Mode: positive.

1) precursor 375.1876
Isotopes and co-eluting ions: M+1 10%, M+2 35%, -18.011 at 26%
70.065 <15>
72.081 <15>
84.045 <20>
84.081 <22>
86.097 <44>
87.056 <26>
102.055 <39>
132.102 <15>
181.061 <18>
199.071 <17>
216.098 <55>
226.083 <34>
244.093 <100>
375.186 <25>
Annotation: Tentatively Asn-Glu-Ile, CCC(C)C(NC(=O)C(CCC(=O)O)NC(=O)C(N)CC(N)=O)C(=O)O or a related isomer (C15H26N4O7, [M+H]+). RT = 257 s CE 30.
Fragment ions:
  375.186 C15H27N4O7+ (precursor)
  244.093 C9H14N3O5+
  226.083 C9H12N3O4+
  216.098 C8H14N3O4+
  199.071 C8H11N2O4+
  181.061 C8H9N2O3+
  132.102 C6H14NO2+
  102.055 C4H8NO2+
  87.056 C3H7N2O+
  86.097 C5H12N+
  84.081 C5H10N+
  84.045 C4H6NO+
  72.081 C4H10N+
  70.065 C4H8N+
Structure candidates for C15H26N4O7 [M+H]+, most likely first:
  Asn-Glu-Ile, CCC(C)C(NC(=O)C(CCC(=O)O)NC(=O)C(N)CC(N)=O)C(=O)O 0.34
  Asn-Glu-Leu, CC(C)CC(NC(=O)C(CCC(=O)O)NC(=O)C(N)CC(N)=O)C(=O)O 0.03
  other 0.63

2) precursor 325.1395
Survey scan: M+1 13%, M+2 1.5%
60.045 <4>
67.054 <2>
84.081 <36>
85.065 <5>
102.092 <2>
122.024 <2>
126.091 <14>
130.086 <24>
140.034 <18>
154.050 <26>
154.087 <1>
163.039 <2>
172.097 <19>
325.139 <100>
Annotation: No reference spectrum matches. Tentative formulas, best first: C15H21N2O6+ (100% of fragment height). Top candidate: [M+H]+ of C15H20N2O6. If C15H21N2O6+: peaks explained: 172.097 C8H14NO3+, 163.039 C9H7O3+, 154.087 C8H12NO2+, 154.050 C7H8NO3+, 140.034 C6H6NO3+, 130.086 C6H12NO2+, 126.091 C7H12NO+, 122.024 C6H4NO2+, 102.092 C5H12NO+, 85.065 C5H9O+, 84.081 C5H10N+, 67.054 C5H7+, 60.045 C2H6NO+. RT = 257 s CE 30.

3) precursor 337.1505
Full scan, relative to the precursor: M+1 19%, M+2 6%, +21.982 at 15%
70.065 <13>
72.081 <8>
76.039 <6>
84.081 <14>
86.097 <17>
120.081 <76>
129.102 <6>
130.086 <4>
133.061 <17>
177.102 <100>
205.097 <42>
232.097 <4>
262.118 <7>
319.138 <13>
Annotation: Tentatively NCC(=O)NC(Cc1ccccc1)C(=O)NCC(=O)NCC(=O)O or a related isomer (C15H20N4O5, [M+H]+). Likely class: Polypeptides. RT = 259 s CE 30.
Fragment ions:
  262.118 C13H16N3O3+
  232.097 C13H14NO3+
  205.097 C11H13N2O2+
  177.102 C10H13N2O+
  133.061 C4H9N2O3+
  130.086 C6H12NO2+
  129.102 C6H13N2O+
  120.081 C8H10N+
  86.097 C5H12N+
  84.081 C5H10N+
  76.039 C2H6NO2+
  72.081 C4H10N+
  70.065 C4H8N+
Structure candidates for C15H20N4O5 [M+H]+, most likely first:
  NCC(=O)NC(Cc1ccccc1)C(=O)NCC(=O)NCC(=O)O 0.65
  other 0.35

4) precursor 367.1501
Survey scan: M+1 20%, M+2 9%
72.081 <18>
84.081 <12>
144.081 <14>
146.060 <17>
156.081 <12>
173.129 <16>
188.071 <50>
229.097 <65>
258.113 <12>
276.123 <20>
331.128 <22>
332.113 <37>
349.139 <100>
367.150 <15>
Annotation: Likely 1-beta-D-Glucopyranosyl-L-tryptophan, NC(Cc1cn(C2OC(CO)C(O)C(O)C2O)c2ccccc12)C(=O)O or a close isomer (C17H22N2O7, [M+H]+). RT = 257 s CE 30.
Fragment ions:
  367.150 C17H23N2O7+ (precursor)
  349.139 C17H21N2O6+
  332.113 C17H18NO6+
  331.128 C17H19N2O5+
  276.123 C15H18NO4+
  258.113 C15H16NO3+
  229.097 C13H13N2O2+
  188.071 C11H10NO2+
  173.129 C8H17N2O2+
  156.081 C11H10N+
  146.060 C9H8NO+
  144.081 C10H10N+
  84.081 C5H10N+
  72.081 C4H10N+
Structure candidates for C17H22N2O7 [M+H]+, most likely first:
  Tryptophan 2-C-mannoside, NC(Cc1c(C2OC(CO)C(O)C(O)C2O)[nH]c2ccccc12)C(=O)O 0.30
  1-beta-D-Glucopyranosyl-L-tryptophan, NC(Cc1cn(C2OC(CO)C(O)C(O)C2O)c2ccccc12)C(=O)O 0.22
  O=C(O)C1Cc2c([nH]c3ccccc23)C(C(O)C(O)C(O)C(O)CO)N1 0.03
  other 0.45

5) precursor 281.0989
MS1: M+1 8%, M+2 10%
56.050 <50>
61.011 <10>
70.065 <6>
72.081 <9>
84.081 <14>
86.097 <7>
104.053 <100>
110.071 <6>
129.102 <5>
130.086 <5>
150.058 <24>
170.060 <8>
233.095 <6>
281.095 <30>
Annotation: Likely H-met-met-oh, CSCCC(N)C(=O)NC(CCSC)C(=O)O or a close isomer (C10H20N2O3S2, [M+H]+). RT = 258 s CE 30.
Fragment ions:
  233.095 C9H17N2O3S+
  150.058 C5H12NO2S+
  130.086 C6H12NO2+
  129.102 C6H13N2O+
  104.053 C4H10NS+
  86.097 C5H12N+
  84.081 C5H10N+
  72.081 C4H10N+
  70.065 C4H8N+
  61.011 C2H5S+
  56.050 C3H6N+
Structure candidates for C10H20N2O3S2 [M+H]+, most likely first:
  H-met-met-oh, CSCCC(N)C(=O)NC(CCSC)C(=O)O 0.73
  other 0.27

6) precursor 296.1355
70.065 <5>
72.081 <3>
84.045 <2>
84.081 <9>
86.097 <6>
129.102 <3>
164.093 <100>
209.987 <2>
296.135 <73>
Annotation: Tentatively N6,N6-Dimethyladenosine, CN(C)c1ncnc2c1ncn2C1OC(CO)C(O)C1O or a related isomer (C12H17N5O4, [M+H]+). Likely class: Purine nucleosides. RT = 259 s CE 30.
Fragment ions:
  296.135 C12H18N5O4+ (precursor)
  164.093 C7H10N5+
  86.097 C5H12N+
  84.081 C5H10N+
  70.065 C4H8N+
Structure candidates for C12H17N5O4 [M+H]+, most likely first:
  n6-ethyladenosine, CCNc1ncnc2c1ncn2C1OC(CO)C(O)C1O 0.30
  N6,N6-Dimethyladenosine, CN(C)c1ncnc2c1ncn2C1OC(CO)C(O)C1O 0.07
  other 0.63

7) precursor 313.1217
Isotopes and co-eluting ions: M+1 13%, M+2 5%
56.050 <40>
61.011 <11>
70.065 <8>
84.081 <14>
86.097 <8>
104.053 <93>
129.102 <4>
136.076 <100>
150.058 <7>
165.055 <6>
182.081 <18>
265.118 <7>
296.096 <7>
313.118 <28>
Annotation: Likely Methionyl-tyrosine, CSCCC(N)C(=O)NC(Cc1ccc(O)cc1)C(=O)O or a close isomer (C14H20N2O4S, [M+H]+). Likely class: Carboxylic acids and derivatives. RT = 259 s CE 30.
Fragment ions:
  296.096 C14H18NO4S+
  265.118 C13H17N2O4+
  182.081 C9H12NO3+
  165.055 C9H9O3+
  150.058 C5H12NO2S+
  136.076 C8H10NO+
  129.102 C6H13N2O+
  104.053 C4H10NS+
  86.097 C5H12N+
  84.081 C5H10N+
  70.065 C4H8N+
  61.011 C2H5S+
  56.050 C3H6N+
Structure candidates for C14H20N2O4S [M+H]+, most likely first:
  Methionyl-tyrosine, CSCCC(N)C(=O)NC(Cc1ccc(O)cc1)C(=O)O 0.75
  Tyr-Met, CSCCC(NC(=O)C(N)Cc1ccc(O)cc1)C(=O)O 0.03
  other 0.22

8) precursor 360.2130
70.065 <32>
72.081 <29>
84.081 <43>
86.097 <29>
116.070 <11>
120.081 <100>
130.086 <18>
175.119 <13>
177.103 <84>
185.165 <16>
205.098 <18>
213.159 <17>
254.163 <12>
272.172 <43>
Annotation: Best ion formula, uncertain: C16H30N3O6+. The call may need more than this one scan. The spectrum may be mixed. RT = 258 s CE 30.
Fragment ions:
  254.163 C13H22N2O3+•
  213.159 C11H21N2O2+
  185.165 C10H21N2O+
  177.103 C10H13N2O+
  130.086 C6H12NO2+
  120.081 C8H10N+
  116.070 C5H10NO2+
  86.097 C5H12N+
  84.081 C5H10N+
  72.081 C4H10N+
  70.065 C4H8N+
Structure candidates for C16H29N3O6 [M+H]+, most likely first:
  Glu-Val-Leu, CC(C)CC(NC(=O)C(NC(=O)C(N)CCC(=O)O)C(C)C)C(=O)O 0.07
  Glu-Leu-Val, CC(C)CC(NC(=O)C(N)CCC(=O)O)C(=O)NC(C(=O)O)C(C)C 0.06
  other 0.87

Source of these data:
Acquired on: Thermo Q Exactive Orbitrap
Study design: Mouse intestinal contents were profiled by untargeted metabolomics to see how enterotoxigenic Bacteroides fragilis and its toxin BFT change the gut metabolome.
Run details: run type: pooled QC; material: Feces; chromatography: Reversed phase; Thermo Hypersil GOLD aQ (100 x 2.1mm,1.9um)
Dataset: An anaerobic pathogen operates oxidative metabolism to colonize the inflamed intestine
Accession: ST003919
